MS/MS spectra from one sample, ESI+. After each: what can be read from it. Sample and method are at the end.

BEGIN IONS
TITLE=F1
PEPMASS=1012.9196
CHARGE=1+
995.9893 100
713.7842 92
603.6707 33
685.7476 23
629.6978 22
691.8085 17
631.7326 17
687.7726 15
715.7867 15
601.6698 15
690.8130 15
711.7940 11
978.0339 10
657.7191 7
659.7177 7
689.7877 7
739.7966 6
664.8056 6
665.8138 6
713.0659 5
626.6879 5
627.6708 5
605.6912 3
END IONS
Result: Ion formula probably C65H120NO6+. What was isolated is the M+2 isotope of that ion. Eluted at 73.2 min.

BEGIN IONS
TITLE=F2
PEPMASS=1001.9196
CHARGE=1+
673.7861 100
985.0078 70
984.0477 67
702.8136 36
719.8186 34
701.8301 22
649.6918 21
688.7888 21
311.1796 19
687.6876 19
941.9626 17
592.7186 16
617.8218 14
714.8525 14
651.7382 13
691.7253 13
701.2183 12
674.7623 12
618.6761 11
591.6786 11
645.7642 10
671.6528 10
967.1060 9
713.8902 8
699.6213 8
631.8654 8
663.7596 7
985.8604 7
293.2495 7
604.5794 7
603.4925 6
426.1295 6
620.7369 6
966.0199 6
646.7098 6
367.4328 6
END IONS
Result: Ion formula probably C63H121N2O6+. Another ion of the same compound would help confirm this. Eluted at 73.2 min.

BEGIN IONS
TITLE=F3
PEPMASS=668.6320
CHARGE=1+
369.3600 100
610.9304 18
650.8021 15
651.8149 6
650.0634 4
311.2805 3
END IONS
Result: Ion formula probably C45H82NO2+. (p = 0.70). Eluted at 73.3 min.

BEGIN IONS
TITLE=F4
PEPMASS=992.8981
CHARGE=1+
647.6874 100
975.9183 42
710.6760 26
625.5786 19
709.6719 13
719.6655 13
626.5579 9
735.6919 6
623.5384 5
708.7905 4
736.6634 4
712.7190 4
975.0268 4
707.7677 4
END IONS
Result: Ion formula probably C65H118NO5+. This scan alone may not settle the call. Eluted at 73.3 min.

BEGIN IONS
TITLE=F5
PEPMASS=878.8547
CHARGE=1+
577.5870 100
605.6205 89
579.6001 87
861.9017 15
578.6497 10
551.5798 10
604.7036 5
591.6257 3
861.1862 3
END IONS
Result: Ion formula probably C56H112NO5+. This scan alone may not settle the call. Eluted at 73.3 min.

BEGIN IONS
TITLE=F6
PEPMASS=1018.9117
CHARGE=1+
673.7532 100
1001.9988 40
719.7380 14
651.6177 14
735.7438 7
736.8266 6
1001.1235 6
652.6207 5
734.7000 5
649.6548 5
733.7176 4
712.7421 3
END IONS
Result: Ion formula probably C67H120NO5+. This scan alone may not settle the call. Eluted at 73.3 min.

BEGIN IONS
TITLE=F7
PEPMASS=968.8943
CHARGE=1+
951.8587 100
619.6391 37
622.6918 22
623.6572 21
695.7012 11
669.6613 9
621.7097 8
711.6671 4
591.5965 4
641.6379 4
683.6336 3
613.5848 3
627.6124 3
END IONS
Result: Ion formula probably C63H118NO5+. This scan alone may not settle the call. Eluted at 73.3 min.

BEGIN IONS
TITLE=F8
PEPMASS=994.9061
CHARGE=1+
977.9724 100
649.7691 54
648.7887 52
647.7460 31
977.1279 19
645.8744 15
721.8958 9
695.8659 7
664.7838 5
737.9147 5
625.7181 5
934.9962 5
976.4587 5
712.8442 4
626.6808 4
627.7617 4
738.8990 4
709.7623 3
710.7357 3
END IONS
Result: Ion formula probably C65H118NO5+. What was isolated is the M+2 isotope of that ion. Eluted at 73.3 min.

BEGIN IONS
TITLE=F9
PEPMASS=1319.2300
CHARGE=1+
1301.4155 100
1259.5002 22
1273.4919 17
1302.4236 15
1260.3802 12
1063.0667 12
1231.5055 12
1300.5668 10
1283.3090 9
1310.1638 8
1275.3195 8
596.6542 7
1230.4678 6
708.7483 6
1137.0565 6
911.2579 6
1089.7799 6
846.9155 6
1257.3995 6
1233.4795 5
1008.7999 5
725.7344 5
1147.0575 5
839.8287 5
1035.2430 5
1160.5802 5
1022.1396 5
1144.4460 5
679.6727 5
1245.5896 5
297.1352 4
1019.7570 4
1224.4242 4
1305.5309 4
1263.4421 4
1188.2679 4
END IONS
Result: Ion formula probably C90H160NO4+. Another ion of the same compound would help confirm this. Eluted at 73.3 min.

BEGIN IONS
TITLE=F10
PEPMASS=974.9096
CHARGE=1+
311.2372 100 C22H31O+
293.2265 27 C22H29+
213.1645 21 C16H21+
269.2260 19 C20H29+
109.1011 18 C8H13+
283.2440 17
95.0854 16 C7H11+
97.1013 15 C7H13+
227.1790 14 C17H23+
199.1478 13 C15H19+
185.1325 12 C14H17+
145.1014 12 C11H13+
215.1805 10 C16H23+
223.1492 9 C17H19+
171.1168 9 C13H15+
123.1170 9 C9H15+
157.1010 9 C12H13+
121.1010 7 C9H13+
159.1173 7 C12H15+
111.1176 7 C8H15+
131.0859 7 C10H11+
173.1328 7 C13H17+
237.1634 6 C18H21+
143.0862 6 C11H11+
241.1605 6
119.0849 5 C9H11+
225.1636 5 C17H21+
107.0863 5 C8H11+
354.6629 5
117.0699 5 C9H9+
702.5912 5
209.1322 5 C16H17+
655.8466 5
169.1008 5 C13H13+
181.1006 4 C14H13+
269.8662 4
END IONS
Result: Ion formula probably C62H120NO6+. (p = 0.51). Eluted at 73.4 min.

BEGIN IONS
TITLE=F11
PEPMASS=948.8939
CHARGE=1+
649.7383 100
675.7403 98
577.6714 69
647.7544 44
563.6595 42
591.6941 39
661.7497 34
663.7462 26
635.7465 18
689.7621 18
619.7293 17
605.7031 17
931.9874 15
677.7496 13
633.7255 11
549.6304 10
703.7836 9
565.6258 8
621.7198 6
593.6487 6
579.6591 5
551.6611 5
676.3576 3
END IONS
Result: Ion formula probably C60H118NO6+. Eluted at 73.4 min.

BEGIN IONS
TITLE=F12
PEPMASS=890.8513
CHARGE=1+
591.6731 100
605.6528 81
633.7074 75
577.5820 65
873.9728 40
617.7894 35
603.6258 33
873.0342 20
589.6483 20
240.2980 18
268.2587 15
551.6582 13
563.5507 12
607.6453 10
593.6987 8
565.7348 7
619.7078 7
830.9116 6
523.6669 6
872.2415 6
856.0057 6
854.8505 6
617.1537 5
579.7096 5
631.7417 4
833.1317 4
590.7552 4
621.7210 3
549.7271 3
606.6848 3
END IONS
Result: Ion formula probably C57H112NO5+. This scan alone may not settle the call. Eluted at 73.4 min.

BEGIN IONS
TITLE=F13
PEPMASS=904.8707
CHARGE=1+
605.5504 100 C39H73O4+
603.5349 46
577.5186 20 C37H69O4+
631.5660 18
265.2526 16 C18H33O+
95.0853 12 C7H11+
109.1011 10 C8H13+
184.0735 10
97.1010 7 C7H13+
135.1168 7 C10H15+
121.1013 7 C9H13+
247.2420 5 C18H31+
111.1168 5 C8H15+
604.5375 5
123.1168 5 C9H15+
149.1327 4 C11H17+
END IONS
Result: Ion formula probably C58H114NO5+. This scan alone may not settle the call. (p = 0.70). Eluted at 73.4 min.

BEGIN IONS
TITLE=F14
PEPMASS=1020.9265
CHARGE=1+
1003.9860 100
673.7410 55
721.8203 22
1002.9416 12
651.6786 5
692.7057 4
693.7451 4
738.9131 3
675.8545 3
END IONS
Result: Ion formula probably C67H122NO5+. This scan alone may not settle the call. Eluted at 73.5 min.

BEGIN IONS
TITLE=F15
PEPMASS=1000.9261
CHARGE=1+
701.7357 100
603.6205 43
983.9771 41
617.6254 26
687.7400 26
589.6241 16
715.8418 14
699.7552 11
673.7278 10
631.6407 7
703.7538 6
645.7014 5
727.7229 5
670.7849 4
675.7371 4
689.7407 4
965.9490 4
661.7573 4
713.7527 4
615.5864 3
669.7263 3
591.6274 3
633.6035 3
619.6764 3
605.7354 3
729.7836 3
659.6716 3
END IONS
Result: Ion formula probably C64H122NO6+. This scan alone may not settle the call. Eluted at 73.5 min.

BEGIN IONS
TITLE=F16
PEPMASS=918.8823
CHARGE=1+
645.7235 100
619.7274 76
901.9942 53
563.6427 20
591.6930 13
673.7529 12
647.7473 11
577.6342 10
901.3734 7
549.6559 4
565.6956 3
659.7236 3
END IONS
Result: Ion formula probably C59H116NO5+. This scan alone may not settle the call. Eluted at 73.5 min.

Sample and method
Source: Homo sapiens
Instrument: LTQ Orbitrap Velos
Sample: time: 3 hours; material: Calu-3 2B4 cells; treatment: MERS-CoV delta4b mutant infection; method: lipidomics, positive mode
Dataset: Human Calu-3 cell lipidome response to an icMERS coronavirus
